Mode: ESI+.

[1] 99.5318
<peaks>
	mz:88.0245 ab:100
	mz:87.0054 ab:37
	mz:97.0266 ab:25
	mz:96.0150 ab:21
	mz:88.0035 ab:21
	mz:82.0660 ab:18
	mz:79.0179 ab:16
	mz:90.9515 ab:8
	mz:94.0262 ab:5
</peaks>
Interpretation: No formula scored well. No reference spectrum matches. Retention time: 2.6 min.

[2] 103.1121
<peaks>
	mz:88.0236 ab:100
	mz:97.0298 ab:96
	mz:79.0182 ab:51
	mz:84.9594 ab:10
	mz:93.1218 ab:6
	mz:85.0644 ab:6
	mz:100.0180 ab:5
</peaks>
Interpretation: Composition C6H15O+; not identified further. This scan alone may not settle the call. Much of the strong signal is not assigned to this ion. Retention time: 2.6 min.

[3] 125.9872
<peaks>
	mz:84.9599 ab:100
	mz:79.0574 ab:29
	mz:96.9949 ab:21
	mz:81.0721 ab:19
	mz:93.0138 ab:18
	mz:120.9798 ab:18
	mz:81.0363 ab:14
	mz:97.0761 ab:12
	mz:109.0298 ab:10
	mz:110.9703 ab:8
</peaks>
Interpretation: Likely inorganic or metal-containing ion. Estimated probability 0.80. Retention time: 2.5 min.

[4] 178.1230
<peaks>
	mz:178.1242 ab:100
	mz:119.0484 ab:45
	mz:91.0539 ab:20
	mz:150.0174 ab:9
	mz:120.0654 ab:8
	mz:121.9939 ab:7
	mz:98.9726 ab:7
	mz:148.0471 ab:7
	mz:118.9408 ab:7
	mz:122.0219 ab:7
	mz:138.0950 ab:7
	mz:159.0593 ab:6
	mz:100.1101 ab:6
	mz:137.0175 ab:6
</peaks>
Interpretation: Composition C11H16NO+; not identified further. Retention time: 2.6 min.

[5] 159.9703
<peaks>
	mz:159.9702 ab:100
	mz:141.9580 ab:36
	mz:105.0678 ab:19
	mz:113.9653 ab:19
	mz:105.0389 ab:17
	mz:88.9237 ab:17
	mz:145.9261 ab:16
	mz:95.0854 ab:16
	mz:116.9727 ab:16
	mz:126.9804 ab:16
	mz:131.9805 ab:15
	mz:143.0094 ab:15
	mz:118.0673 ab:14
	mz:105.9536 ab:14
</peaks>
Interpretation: Best ion formula, uncertain: C4H2NO4S+. Much of the strong signal is not assigned to this ion. Retention time: 2.5 min.

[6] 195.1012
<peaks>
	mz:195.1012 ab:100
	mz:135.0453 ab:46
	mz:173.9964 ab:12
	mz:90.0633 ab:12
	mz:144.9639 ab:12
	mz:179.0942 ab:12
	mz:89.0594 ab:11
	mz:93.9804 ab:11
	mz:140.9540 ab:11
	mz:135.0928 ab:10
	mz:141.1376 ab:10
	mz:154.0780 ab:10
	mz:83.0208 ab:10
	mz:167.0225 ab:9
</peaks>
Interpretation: Best ion formula, uncertain: C11H15O3+. Retention time: 2.6 min.

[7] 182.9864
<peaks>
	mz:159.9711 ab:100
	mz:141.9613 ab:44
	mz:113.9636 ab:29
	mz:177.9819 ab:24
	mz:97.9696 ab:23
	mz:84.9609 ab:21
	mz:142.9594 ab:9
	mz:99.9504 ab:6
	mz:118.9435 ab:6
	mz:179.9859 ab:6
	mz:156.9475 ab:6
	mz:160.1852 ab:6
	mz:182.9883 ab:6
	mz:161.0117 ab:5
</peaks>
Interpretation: Likely inorganic or metal-containing ion. Estimated probability 0.80. Retention time: 2.4 min.

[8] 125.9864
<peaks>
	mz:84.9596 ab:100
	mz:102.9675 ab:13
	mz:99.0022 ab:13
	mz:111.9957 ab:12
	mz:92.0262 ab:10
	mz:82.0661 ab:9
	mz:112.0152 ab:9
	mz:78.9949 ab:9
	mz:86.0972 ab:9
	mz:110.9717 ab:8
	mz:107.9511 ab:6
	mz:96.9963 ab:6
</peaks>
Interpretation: Reads as calcium adduct ion (CaC3H4NO2+). Estimated probability 0.85. Retention time: 2.4 min.

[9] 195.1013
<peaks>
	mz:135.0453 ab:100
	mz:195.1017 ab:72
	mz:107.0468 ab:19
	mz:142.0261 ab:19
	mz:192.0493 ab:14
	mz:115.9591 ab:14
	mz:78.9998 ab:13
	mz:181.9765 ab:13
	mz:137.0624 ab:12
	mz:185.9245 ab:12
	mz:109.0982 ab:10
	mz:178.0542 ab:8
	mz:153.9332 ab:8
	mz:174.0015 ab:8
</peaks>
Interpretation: Best ion formula, uncertain: C9H16NaO3+. This scan alone may not settle the call. Retention time: 2.6 min.

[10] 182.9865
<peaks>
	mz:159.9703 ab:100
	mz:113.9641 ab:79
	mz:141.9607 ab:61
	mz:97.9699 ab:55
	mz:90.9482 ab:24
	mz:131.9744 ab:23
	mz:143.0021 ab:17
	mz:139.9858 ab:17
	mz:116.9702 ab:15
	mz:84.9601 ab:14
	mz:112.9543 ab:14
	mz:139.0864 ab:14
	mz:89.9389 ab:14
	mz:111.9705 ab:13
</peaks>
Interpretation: Likely inorganic or metal-containing ion. This scan alone may not settle the call. Estimated probability 0.78. Retention time: 2.4 min.

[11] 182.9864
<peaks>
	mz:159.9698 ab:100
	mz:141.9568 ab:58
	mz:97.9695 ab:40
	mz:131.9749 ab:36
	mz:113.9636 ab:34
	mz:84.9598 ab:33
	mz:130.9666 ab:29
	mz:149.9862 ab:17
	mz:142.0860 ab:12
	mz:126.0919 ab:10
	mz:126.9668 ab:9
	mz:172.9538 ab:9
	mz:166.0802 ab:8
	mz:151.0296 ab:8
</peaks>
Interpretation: Likely inorganic or metal-containing ion. This scan alone may not settle the call. Estimated probability 0.78. Retention time: 2.4 min.

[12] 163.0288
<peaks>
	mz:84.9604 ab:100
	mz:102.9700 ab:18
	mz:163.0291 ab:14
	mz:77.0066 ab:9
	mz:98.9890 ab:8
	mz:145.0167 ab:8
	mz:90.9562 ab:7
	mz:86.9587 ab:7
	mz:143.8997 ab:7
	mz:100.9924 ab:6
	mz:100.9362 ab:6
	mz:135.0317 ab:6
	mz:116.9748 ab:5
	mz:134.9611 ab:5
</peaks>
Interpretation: Likely inorganic or metal-containing ion. Estimated probability 0.80. Retention time: 2.3 min.

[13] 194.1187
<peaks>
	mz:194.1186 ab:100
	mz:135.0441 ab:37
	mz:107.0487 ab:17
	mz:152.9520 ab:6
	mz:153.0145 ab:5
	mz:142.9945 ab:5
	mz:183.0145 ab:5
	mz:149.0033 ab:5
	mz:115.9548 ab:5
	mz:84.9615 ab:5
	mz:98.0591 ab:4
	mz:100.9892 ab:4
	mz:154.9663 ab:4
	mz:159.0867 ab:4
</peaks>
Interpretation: C11H16NO2+; most likely C11H15NO2 as [M+H]+. No structure assigned. Retention time: 2.6 min.

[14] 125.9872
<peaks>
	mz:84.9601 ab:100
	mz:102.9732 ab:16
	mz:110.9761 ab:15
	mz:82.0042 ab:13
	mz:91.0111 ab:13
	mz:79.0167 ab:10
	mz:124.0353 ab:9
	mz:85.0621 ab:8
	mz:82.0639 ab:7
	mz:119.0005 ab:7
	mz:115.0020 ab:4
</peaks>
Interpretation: Likely inorganic or metal-containing ion. Estimated probability 0.80. Retention time: 2.5 min.

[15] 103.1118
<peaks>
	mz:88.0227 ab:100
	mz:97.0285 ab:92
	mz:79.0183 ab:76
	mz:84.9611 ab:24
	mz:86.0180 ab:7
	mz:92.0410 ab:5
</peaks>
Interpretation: Composition C6H15O+; not identified further. This scan alone may not settle the call. Much of the strong signal is not assigned to this ion. Retention time: 2.6 min.

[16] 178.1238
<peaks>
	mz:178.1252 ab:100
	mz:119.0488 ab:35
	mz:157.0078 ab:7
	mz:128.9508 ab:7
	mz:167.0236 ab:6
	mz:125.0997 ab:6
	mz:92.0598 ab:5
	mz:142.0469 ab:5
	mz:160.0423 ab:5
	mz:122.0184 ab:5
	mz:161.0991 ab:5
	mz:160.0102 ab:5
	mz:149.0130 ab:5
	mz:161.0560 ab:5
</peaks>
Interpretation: Candidate ion formulas, none certain: C11H16NO+, score 0.08. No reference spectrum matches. Retention time: 2.6 min.

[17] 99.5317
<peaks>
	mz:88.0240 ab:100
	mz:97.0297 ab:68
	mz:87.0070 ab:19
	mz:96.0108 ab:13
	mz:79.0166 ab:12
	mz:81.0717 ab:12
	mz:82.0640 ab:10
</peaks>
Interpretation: No formula scored well. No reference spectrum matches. Retention time: 2.4 min.

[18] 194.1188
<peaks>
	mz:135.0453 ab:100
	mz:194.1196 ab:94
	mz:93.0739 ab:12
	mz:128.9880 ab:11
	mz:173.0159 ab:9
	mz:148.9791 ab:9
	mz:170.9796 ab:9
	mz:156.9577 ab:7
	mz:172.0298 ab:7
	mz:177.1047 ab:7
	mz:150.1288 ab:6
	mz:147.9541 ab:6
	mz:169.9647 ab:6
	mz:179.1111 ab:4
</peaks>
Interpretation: Best ion formula, uncertain: C11H16NO2+. Estimated probability 0.73. Retention time: 2.6 min.
Peaks: 135.0453 C8H7O2+ loss of C3H9N | 150.1288 C10H16N+ loss of CO2 | 194.1196 precursor

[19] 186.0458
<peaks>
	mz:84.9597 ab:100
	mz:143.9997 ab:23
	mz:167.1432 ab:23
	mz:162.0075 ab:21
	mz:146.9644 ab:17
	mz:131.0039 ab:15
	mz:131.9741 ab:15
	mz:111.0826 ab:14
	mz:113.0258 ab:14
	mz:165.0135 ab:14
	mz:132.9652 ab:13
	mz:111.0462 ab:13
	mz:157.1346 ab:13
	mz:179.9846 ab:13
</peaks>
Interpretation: Losses from the precursor: C3H6 to 143.9997. No formula scored well. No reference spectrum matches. Retention time: 2.3 min.

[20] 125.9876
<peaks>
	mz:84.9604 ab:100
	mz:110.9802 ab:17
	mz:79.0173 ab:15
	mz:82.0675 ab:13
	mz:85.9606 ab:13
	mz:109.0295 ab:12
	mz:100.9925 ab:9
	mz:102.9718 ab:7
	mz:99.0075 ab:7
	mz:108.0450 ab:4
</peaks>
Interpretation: Likely inorganic or metal-containing ion. This scan alone may not settle the call. Estimated probability 0.76. Retention time: 2.5 min.

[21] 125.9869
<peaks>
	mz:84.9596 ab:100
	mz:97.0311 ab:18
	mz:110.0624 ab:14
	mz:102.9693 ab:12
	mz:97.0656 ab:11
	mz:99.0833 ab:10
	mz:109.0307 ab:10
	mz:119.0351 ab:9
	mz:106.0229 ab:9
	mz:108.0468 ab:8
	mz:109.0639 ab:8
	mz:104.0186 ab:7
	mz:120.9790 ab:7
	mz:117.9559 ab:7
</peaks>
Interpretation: Likely inorganic or metal-containing ion. This scan alone may not settle the call. Estimated probability 0.64. Retention time: 2.6 min.

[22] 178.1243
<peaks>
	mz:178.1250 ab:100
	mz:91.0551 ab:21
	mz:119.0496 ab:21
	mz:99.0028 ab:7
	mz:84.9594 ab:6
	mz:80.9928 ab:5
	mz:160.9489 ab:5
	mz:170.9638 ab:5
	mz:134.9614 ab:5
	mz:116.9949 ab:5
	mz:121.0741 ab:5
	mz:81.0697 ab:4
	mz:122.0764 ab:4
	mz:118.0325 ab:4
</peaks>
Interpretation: Losses from the precursor: C3H9N to 119.0496. No formula scored well. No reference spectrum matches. Retention time: 2.5 min.

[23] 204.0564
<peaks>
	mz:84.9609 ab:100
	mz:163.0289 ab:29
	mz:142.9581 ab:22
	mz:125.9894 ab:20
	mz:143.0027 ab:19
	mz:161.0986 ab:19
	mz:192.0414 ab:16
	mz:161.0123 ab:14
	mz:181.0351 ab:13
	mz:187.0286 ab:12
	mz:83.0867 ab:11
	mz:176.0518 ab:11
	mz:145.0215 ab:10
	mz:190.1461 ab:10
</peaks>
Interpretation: Losses from the precursor: NH3 to 187.0286. No formula scored well. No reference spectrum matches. Retention time: 2.3 min.

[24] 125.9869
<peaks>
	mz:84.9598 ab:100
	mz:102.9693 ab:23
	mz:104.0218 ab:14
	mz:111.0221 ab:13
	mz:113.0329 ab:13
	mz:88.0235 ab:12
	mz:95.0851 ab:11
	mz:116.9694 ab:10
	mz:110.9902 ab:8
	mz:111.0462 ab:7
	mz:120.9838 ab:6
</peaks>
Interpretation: Reads as calcium adduct ion (CaC3H4NO2+). This scan alone may not settle the call. Estimated probability 0.82. Retention time: 2.6 min.

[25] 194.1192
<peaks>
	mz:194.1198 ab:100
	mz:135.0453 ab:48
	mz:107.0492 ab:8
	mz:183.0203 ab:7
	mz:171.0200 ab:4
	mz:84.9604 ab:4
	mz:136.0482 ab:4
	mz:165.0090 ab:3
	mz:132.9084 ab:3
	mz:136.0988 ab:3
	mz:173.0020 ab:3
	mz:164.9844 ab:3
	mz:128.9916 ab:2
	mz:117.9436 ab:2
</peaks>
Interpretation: Losses from the precursor: C3H9N to 135.0453. Candidate ion formulas, none certain: C11H16NO2+, score 0.13. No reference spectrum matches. Retention time: 2.5 min.

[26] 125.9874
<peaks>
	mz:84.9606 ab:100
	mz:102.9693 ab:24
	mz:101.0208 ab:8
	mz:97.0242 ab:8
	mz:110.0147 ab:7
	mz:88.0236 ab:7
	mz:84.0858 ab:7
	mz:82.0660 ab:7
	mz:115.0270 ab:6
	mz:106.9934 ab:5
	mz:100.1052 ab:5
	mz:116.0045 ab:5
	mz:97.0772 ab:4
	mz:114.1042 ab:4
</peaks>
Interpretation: Reads as calcium adduct ion (CaC3H4NO2+). This scan alone may not settle the call. Estimated probability 0.69. Retention time: 2.6 min.

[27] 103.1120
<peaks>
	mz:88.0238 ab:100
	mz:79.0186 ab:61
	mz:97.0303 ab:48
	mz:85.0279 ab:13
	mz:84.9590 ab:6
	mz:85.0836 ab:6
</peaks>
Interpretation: Composition C6H15O+; not identified further. This scan alone may not settle the call. Much of the strong signal is not assigned to this ion. Retention time: 2.6 min.

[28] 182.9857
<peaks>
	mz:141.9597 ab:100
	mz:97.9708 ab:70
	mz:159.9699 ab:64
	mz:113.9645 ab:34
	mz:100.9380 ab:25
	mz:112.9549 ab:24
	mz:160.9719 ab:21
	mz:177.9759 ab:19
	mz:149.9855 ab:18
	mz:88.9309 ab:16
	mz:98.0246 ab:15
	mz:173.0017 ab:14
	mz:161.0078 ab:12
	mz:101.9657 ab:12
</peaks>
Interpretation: Likely inorganic or metal-containing ion. This scan alone may not settle the call. Estimated probability 0.78. Retention time: 2.4 min.

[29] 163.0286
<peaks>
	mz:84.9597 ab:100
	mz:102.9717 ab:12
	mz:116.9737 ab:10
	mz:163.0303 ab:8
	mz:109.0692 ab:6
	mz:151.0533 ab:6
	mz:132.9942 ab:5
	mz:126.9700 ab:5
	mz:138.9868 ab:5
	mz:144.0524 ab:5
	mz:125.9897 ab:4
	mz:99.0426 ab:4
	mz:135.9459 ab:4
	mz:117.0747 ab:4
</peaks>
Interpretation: Likely inorganic or metal-containing ion. This scan alone may not settle the call. Estimated probability 0.74. Retention time: 2.3 min.

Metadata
Mass spectrometer: maXis
Sample: run type: blank
Study: CMI - UVA Fecal Metabolomics 10.11.2018
